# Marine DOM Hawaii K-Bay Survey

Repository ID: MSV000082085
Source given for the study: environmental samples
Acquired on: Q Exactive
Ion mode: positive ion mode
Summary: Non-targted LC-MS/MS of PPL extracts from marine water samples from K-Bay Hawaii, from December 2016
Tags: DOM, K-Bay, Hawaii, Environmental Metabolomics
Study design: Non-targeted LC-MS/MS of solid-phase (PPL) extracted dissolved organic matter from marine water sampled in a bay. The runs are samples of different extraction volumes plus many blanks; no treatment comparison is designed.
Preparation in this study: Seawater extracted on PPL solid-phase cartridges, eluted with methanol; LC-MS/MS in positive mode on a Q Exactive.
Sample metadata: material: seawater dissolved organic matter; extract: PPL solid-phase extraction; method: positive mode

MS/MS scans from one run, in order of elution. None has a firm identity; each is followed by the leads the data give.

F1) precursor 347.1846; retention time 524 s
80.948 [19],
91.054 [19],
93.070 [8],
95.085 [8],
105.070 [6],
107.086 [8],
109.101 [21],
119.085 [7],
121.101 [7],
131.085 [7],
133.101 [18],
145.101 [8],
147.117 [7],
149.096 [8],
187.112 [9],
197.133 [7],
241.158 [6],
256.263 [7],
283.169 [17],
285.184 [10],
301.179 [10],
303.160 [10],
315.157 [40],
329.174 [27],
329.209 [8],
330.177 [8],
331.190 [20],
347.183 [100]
By mass alone: 149.096 C10H13O+, 147.117 C11H15+, 145.101 C11H13+, 133.101 C10H13+, 131.085 C10H11+, 121.101 C9H13+, 119.085 C9H11+, 109.101 C8H13+, 107.086 C8H11+, 105.070 C8H9+, 95.085 C7H11+, 93.070 C7H9+, 91.054 C7H7+.

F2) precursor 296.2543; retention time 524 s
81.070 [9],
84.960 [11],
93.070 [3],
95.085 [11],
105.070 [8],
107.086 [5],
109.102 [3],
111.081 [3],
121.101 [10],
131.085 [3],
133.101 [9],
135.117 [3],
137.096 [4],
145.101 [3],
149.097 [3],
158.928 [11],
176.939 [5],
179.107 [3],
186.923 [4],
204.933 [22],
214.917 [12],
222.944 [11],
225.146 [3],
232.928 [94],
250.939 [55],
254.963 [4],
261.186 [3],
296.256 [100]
Reads as inorganic or metal-containing ion.

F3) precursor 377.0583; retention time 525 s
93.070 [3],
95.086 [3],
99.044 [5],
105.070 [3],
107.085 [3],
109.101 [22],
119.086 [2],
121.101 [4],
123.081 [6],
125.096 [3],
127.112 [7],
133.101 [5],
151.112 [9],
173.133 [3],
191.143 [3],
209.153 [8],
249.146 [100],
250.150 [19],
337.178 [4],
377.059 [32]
By mass alone: 133.101 C10H13+, 123.081 C8H11O+, 109.101 C8H13+.

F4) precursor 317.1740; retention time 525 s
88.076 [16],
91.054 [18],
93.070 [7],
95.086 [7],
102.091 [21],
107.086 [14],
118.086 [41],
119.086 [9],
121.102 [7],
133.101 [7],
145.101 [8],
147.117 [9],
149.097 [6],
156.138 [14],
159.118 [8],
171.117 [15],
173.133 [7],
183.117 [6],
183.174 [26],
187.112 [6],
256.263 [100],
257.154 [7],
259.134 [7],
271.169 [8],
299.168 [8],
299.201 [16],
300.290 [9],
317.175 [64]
By mass alone: 173.133 C13H17+, 171.117 C13H15+, 159.118 C12H15+, 156.138 C9H18NO+, 149.097 C10H13O+, 147.117 C11H15+, 145.101 C11H13+, 133.101 C10H13+, 121.102 C9H13+, 119.086 C9H11+, 118.086 C5H12NO2+, 107.086 C8H11+, 102.091 C5H12NO+, 95.086 C7H11+, 93.070 C7H9+, 91.054 C7H7+, 88.076 C4H10NO+.

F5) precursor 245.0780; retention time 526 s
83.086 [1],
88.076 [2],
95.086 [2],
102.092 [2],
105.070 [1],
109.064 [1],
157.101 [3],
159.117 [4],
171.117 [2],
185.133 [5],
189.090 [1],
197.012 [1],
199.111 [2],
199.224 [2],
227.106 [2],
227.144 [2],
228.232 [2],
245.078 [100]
By mass alone: 105.070 C8H9+, 102.092 C5H12NO+, 95.086 C7H11+, 88.076 C4H10NO+, 83.086 C6H11+.

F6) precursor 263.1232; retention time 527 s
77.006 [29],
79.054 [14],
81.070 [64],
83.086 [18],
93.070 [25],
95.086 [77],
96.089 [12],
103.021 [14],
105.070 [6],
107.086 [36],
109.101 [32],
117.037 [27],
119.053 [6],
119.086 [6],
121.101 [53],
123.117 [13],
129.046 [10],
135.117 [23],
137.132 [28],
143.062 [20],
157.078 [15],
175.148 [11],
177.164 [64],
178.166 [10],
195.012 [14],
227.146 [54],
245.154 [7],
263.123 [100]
By mass alone: 135.117 C10H15+, 123.117 C9H15+, 121.101 C9H13+, 119.086 C9H11+, 109.101 C8H13+, 107.086 C8H11+, 105.070 C8H9+, 95.086 C7H11+, 93.070 C7H9+, 83.086 C6H11+, 81.070 C6H9+, 79.054 C6H7+.

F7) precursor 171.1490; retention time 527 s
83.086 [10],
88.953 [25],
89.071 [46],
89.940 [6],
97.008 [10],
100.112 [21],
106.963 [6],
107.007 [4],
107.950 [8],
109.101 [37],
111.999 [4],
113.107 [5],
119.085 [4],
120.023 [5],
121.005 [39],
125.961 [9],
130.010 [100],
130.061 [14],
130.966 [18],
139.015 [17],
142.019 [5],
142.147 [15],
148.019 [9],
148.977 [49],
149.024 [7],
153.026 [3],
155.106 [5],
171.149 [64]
By mass alone: 113.107 C6H13N2+, 109.101 C8H13+, 100.112 C6H14N+, 89.071 C3H9N2O+, 83.086 C6H11+.

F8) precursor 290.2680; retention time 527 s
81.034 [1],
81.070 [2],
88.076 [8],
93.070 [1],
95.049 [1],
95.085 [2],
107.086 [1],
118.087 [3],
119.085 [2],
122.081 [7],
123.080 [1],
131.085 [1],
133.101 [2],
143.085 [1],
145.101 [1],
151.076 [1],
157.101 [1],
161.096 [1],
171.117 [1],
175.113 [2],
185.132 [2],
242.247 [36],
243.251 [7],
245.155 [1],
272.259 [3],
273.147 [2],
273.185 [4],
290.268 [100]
By mass alone: 122.081 C4H12NO3+, 118.087 C5H12NO2+, 88.076 C4H10NO+.

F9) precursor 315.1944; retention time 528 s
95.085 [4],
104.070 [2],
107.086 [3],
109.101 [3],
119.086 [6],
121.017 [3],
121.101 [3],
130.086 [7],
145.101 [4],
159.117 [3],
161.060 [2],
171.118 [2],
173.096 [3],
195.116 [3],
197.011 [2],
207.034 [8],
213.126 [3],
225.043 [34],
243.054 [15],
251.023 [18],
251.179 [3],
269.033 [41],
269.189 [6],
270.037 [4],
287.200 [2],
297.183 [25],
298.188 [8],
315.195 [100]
By mass alone: 171.118 C13H15+, 159.117 C12H15+, 145.101 C11H13+, 121.101 C9H13+, 119.086 C9H11+, 109.101 C8H13+, 107.086 C8H11+, 104.070 C4H10NO2+, 95.085 C7H11+.

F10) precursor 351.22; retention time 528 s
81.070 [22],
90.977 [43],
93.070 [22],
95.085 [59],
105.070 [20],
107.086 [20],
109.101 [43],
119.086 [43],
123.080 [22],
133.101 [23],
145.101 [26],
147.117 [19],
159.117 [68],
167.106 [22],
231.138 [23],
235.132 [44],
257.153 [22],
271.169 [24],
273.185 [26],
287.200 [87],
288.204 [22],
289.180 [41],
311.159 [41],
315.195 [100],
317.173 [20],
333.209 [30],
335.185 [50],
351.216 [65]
By mass alone: 159.117 C12H15+, 147.117 C11H15+, 145.101 C11H13+, 133.101 C10H13+, 119.086 C9H11+, 109.101 C8H13+, 107.086 C8H11+, 105.070 C8H9+, 95.085 C7H11+, 93.070 C7H9+, 81.070 C6H9+.

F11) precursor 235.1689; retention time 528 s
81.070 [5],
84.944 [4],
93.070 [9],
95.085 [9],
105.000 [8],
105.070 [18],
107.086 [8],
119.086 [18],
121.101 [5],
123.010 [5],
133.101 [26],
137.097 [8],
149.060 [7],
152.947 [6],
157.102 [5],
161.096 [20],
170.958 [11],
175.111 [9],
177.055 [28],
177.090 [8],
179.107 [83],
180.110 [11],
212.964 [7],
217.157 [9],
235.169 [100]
By mass alone: 137.097 C9H13O+, 133.101 C10H13+, 121.101 C9H13+, 119.086 C9H11+, 107.086 C8H11+, 105.070 C8H9+, 95.085 C7H11+, 93.070 C7H9+, 81.070 C6H9+.

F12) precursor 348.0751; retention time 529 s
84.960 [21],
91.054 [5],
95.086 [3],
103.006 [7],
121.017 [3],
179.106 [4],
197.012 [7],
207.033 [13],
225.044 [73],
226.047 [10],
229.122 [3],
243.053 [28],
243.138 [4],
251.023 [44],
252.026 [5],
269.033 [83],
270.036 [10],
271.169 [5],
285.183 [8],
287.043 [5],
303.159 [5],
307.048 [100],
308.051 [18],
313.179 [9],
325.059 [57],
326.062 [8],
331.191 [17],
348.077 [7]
Reads as metal adduct ion.

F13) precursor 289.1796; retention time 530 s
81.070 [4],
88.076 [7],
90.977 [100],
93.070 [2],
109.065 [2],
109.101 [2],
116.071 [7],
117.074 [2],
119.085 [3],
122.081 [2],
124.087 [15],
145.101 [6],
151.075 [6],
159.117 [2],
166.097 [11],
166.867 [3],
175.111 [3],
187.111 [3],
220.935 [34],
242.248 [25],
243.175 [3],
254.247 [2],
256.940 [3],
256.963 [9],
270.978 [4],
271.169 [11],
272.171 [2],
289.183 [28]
By mass alone: 145.101 C11H13+, 124.087 C6H10N3+, 88.076 C4H10NO+.

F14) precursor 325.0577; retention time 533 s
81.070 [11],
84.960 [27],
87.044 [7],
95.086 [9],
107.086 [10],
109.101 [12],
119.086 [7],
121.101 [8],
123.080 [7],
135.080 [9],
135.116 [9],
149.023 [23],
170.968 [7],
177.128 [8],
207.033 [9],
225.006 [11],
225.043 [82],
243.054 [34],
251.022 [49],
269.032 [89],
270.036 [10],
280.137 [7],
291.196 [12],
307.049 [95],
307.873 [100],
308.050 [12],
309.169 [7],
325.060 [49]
Reads as metal adduct ion.

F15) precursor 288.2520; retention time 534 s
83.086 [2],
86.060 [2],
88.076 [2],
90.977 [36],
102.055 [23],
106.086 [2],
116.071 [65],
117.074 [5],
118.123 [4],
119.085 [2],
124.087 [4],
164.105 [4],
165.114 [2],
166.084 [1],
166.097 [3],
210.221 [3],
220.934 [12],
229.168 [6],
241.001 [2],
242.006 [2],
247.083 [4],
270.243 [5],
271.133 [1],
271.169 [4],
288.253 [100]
By mass alone: 118.123 C6H16NO+, 116.071 C5H10NO2+, 102.055 C4H8NO2+.

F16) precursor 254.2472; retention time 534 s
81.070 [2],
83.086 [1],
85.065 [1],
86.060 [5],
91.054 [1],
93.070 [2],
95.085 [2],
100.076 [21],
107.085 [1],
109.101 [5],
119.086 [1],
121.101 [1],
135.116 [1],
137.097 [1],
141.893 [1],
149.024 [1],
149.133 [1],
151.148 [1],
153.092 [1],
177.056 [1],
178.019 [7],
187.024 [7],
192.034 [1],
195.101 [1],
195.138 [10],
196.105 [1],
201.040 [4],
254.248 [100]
By mass alone: 151.148 C11H19+, 109.101 C8H13+, 100.076 C5H10NO+, 95.085 C7H11+, 86.060 C4H8NO+, 83.086 C6H11+, 81.070 C6H9+.

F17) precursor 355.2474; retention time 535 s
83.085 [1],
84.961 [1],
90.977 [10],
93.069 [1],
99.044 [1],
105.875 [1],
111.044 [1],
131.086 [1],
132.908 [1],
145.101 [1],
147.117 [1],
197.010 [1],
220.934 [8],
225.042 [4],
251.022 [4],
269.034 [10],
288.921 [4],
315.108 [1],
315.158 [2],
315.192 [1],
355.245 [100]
By mass alone: 147.117 C11H15+, 145.101 C11H13+, 131.086 C10H11+, 99.044 C5H7O2+, 83.085 C6H11+.

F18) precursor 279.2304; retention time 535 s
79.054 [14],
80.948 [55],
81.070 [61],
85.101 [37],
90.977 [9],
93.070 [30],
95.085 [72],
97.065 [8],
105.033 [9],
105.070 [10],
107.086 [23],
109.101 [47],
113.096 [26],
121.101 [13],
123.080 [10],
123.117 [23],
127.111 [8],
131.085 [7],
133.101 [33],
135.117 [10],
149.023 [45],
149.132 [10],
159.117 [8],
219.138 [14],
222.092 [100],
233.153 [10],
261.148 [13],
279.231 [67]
By mass alone: 149.132 C11H17+, 135.117 C10H15+, 133.101 C10H13+, 123.117 C9H15+, 121.101 C9H13+, 109.101 C8H13+, 107.086 C8H11+, 105.070 C8H9+, 97.065 C6H9O+, 95.085 C7H11+, 93.070 C7H9+, 85.101 C6H13+, 81.070 C6H9+, 79.054 C6H7+.

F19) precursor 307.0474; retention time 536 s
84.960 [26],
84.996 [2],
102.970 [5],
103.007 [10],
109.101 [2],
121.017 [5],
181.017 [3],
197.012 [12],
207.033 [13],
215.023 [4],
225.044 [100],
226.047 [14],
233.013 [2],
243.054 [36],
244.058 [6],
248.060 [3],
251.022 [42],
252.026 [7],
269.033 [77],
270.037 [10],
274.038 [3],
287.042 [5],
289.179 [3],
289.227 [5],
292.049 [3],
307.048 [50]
Reads as metal adduct ion.
